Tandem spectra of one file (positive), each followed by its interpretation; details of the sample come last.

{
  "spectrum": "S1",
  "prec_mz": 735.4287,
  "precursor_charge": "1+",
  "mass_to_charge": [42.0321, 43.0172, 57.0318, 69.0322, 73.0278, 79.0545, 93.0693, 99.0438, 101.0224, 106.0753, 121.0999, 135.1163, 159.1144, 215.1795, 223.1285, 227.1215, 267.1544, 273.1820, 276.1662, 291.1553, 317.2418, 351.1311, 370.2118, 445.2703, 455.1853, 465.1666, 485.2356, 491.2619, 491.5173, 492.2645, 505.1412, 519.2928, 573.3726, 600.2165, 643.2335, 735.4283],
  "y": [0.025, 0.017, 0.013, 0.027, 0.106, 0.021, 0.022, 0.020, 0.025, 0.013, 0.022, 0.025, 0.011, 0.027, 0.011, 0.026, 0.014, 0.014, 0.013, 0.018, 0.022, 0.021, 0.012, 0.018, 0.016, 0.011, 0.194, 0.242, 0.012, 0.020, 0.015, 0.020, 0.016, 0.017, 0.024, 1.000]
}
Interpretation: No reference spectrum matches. No confident formula. Low-mass fragments fit 135.1163 C10H15+, 93.0693 C7H9+, 79.0545 C6H7+, 73.0278 C3H5O2+, 43.0172 C2H3O+. It comes off at 207 s.

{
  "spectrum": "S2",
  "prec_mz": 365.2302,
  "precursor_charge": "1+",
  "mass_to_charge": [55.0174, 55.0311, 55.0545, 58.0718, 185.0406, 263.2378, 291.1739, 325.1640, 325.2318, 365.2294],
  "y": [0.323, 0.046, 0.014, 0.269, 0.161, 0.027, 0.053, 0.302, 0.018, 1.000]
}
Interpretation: Ion formula probably C19H34NaO5+. This ion alone may not settle the call. It comes off at 223 s.

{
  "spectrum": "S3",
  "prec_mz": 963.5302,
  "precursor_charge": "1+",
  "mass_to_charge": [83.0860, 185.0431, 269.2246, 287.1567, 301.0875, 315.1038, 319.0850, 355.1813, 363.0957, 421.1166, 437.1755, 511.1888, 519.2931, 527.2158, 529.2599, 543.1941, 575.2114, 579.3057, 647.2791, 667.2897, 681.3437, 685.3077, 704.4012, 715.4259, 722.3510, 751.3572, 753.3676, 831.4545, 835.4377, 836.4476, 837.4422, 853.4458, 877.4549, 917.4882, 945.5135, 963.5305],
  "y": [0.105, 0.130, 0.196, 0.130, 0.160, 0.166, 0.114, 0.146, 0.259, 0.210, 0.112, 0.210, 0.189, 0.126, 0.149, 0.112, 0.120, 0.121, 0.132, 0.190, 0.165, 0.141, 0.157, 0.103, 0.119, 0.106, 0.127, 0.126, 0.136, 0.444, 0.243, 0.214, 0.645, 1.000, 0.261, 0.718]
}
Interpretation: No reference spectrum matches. No confident formula. Losses from the precursor: H2O to 945.5135, C2H6O to 917.4882. Low-mass fragments fit 83.0860 C6H11+. It comes off at 221 s.

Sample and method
Sample origin: Thapsia garganica
Preparation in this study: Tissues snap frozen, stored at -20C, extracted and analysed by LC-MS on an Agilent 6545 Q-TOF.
Study: Thapsia Chemical Defense
